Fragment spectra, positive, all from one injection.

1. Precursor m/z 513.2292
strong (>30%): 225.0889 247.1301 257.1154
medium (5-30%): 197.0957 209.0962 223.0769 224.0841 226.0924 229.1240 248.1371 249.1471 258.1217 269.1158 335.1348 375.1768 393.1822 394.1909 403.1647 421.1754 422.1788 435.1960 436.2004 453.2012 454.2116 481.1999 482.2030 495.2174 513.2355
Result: Neutral losses: H2O to 495.2174. RT = 28.4 min

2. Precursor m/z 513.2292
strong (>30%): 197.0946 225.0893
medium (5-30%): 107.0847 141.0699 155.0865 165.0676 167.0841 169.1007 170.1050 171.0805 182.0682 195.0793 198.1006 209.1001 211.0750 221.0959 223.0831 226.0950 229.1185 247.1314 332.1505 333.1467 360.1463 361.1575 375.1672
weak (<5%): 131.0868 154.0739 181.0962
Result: By mass alone: 169.1007 C13H13+, 141.0699 C11H9+, 107.0847 C8H11+. RT = 28.4 min

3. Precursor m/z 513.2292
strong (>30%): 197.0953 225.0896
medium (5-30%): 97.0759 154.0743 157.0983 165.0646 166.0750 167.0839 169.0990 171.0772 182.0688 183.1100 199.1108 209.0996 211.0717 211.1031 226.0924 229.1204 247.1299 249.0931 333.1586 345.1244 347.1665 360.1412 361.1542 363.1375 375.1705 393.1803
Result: By mass alone: 97.0759 C5H9N2+. RT = 28.5 min

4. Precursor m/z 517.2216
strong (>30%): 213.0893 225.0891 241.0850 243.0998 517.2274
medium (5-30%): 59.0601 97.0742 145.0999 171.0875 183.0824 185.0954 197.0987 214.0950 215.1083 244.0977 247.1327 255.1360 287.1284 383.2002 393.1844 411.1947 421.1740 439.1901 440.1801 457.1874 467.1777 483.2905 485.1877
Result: By mass alone: 59.0601 C2H7N2+. RT = 28.5 min

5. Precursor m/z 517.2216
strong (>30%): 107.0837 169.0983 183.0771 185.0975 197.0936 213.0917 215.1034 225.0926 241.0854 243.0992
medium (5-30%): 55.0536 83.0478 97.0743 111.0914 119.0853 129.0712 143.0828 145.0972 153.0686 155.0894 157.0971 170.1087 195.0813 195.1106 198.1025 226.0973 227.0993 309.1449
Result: By mass alone: 119.0853 C9H11+, 111.0914 C6H11N2+, 55.0536 C4H7+. RT = 28.5 min

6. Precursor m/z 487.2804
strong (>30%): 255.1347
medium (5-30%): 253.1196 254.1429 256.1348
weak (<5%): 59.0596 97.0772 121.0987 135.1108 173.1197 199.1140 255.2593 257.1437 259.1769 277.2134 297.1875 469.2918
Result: Ion formula probably C30H40NaO4+. Estimated probability 0.72. RT = 28.5 min

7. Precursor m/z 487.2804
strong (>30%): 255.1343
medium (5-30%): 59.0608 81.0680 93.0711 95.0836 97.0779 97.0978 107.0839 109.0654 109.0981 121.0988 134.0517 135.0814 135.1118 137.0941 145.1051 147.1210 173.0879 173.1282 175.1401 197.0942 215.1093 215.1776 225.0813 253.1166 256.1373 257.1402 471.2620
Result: Ion formula probably C30H40NaO4+. Estimated probability 0.57. RT = 28.5 min.
Assigned peaks: 107.0839: C8H11+ | 109.0654: C7H9O+ | 255.1343: C15H20NaO2+

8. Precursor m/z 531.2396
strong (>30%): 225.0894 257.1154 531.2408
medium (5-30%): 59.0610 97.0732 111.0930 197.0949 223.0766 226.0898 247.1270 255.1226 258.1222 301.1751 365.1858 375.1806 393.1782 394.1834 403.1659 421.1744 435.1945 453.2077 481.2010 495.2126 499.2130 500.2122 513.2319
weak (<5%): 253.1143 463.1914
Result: Neutral losses: CH4O to 499.2130. By mass alone: 59.0610 C2H7N2+. RT = 28.6 min

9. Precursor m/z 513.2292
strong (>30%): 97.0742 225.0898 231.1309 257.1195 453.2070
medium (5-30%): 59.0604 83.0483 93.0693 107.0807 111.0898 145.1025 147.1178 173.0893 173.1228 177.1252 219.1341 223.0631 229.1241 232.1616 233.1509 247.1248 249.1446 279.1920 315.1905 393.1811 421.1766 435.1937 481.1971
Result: Neutral losses: C2H4O2 to 453.2070. By mass alone: 93.0693 C7H9+, 59.0604 C2H7N2+. RT = 28.6 min

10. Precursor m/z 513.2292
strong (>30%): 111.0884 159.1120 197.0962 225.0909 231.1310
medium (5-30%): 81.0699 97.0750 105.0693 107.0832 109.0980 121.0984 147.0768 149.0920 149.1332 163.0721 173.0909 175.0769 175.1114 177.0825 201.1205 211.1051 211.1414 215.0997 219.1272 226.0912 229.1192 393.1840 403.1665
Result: By mass alone: 105.0693 C8H9+, 81.0699 C6H9+. RT = 28.6 min

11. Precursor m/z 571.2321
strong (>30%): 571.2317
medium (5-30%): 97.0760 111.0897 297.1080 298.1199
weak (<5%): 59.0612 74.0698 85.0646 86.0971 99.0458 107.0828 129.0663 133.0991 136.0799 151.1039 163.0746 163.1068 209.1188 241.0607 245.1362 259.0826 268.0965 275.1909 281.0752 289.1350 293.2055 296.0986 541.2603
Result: By mass alone: 97.0760 C5H9N2+, 86.0971 C5H12N+, 74.0698 C2H8N3+, 59.0612 C2H7N2+. RT = 28.6 min

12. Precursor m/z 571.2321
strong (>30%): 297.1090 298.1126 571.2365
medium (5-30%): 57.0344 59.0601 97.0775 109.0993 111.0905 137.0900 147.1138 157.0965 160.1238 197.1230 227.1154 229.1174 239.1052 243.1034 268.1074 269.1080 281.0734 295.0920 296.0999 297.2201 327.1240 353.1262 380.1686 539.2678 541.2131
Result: By mass alone: 59.0601 C2H7N2+, 57.0344 C3H5O+. RT = 28.6 min

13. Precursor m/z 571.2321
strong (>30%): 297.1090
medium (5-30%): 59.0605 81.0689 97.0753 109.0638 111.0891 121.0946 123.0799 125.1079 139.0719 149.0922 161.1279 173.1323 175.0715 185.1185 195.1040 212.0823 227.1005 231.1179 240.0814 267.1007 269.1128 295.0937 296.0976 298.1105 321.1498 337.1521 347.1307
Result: By mass alone: 173.1323 C13H17+, 125.1079 C7H13N2+, 97.0753 C5H9N2+, 59.0605 C2H7N2+. RT = 28.6 min

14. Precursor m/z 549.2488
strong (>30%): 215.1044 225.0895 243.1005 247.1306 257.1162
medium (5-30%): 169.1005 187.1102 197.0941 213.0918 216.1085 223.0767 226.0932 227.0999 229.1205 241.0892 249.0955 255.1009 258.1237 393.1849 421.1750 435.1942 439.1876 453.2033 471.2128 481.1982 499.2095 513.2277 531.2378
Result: Ion formula probably C32H37O8+. Estimated probability 0.55. RT = 28.7 min.
Assigned peaks: 169.1005: C13H13+ | 187.1102: C13H15O+ | 197.0941: C14H13O+ | 215.1044: C14H15O2+ | 225.0895: C15H13O2+ | 229.1205: C15H17O2+ | 241.0892: C8H17O8+ | 243.1005: C15H15O3+ | 247.1306: C15H19O3+ | 249.0955: C10H17O7+ | 255.1009: C16H15O3+ | 257.1162: C16H17O3+ | 258.1237: C16H18O3+• | 421.1750: C29H25O3+ | 435.1942: C30H27O3+ | 439.1876: C29H27O4+ | 453.2033: C30H29O4+ | 471.2128: C30H31O5+ | 481.1982: C31H29O5+ | 499.2095: C31H31O6+ | 513.2277: C32H33O6+ | 531.2378: C32H35O7+

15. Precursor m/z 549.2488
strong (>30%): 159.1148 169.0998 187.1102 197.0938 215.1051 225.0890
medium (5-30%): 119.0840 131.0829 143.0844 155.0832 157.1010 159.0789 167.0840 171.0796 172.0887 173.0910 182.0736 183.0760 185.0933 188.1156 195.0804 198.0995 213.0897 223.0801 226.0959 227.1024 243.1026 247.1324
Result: Ion formula probably C32H37O8+. Estimated probability 0.55. RT = 28.7 min.
Assigned peaks: 119.0840: C9H11+ | 143.0844: C11H11+ | 157.1010: C12H13+ | 159.0789: C11H11O+ | 159.1148: C12H15+ | 167.0840: C13H11+ | 169.0998: C13H13+ | 171.0796: C12H11O+ | 172.0887: C12H12O+• | 187.1102: C13H15O+ | 195.0804: C14H11O+ | 197.0938: C14H13O+ | 213.0897: C14H13O2+ | 215.1051: C14H15O2+ | 223.0801: C8H15O7+ | 225.0890: C15H13O2+ | 226.0959: C15H14O2+• | 247.1324: C15H19O3+

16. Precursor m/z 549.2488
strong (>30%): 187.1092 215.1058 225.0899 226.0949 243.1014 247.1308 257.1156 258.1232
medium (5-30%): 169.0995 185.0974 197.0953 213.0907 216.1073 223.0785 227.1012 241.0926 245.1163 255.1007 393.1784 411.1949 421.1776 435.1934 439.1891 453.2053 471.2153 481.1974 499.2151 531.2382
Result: Ion formula probably C32H37O8+. Estimated probability 0.55. RT = 28.7 min.
Assigned peaks: 169.0995: C13H13+ | 197.0953: C14H13O+ | 213.0907: C14H13O2+ | 215.1058: C14H15O2+ | 223.0785: C8H15O7+ | 225.0899: C15H13O2+ | 243.1014: C15H15O3+ | 245.1163: C15H17O3+ | 247.1308: C15H19O3+ | 255.1007: C16H15O3+ | 257.1156: C16H17O3+ | 258.1232: C16H18O3+• | 411.1949: C28H27O3+ | 421.1776: C29H25O3+ | 435.1934: C30H27O3+ | 439.1891: C29H27O4+ | 453.2053: C30H29O4+ | 471.2153: C30H31O5+ | 481.1974: C31H29O5+ | 531.2382: C32H35O7+

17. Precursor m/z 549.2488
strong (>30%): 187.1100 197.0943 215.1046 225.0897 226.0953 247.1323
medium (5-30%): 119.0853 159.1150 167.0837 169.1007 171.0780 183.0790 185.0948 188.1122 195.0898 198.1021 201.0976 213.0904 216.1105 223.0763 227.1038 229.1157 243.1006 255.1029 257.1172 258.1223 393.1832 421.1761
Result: Ion formula probably C32H37O8+. Estimated probability 0.55. RT = 28.7 min.
Assigned peaks: 119.0853: C9H11+ | 159.1150: C12H15+ | 167.0837: C13H11+ | 169.1007: C13H13+ | 183.0790: C13H11O+ | 185.0948: C13H13O+ | 187.1100: C13H15O+ | 197.0943: C14H13O+ | 198.1021: C14H14O+• | 213.0904: C14H13O2+ | 215.1046: C14H15O2+ | 225.0897: C15H13O2+ | 227.1038: C15H15O2+ | 243.1006: C15H15O3+ | 247.1323: C15H19O3+ | 257.1172: C16H17O3+ | 421.1761: C29H25O3+

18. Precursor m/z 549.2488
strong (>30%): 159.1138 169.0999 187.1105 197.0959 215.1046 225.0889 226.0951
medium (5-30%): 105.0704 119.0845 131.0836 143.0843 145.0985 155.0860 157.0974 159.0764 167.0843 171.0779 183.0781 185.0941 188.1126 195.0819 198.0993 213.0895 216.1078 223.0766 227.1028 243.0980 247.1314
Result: Ion formula probably C32H37O8+. Estimated probability 0.55. RT = 28.7 min.
Assigned peaks: 105.0704: C8H9+ | 119.0845: C9H11+ | 131.0836: C10H11+ | 143.0843: C11H11+ | 155.0860: C12H11+ | 167.0843: C13H11+ | 169.0999: C13H13+ | 183.0781: C13H11O+ | 185.0941: C13H13O+ | 187.1105: C13H15O+ | 197.0959: C14H13O+ | 213.0895: C14H13O2+ | 215.1046: C14H15O2+ | 225.0889: C15H13O2+ | 247.1314: C15H19O3+

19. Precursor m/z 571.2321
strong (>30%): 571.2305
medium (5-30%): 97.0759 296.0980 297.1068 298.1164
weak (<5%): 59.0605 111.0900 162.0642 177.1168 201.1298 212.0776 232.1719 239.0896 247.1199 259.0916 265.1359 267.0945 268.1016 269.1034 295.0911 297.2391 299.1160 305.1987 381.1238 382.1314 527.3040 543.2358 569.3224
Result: Neutral losses: CO to 543.2358. By mass alone: 97.0759 C5H9N2+, 59.0605 C2H7N2+. RT = 28.7 min

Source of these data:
Organism or sample type: Sarcandra hainanensis
Acquired on: 6520B Q-TOF LC/MS
Material: plant extract
Data set: UPLC-MS/MS data of Sarcandra hainanensis extract
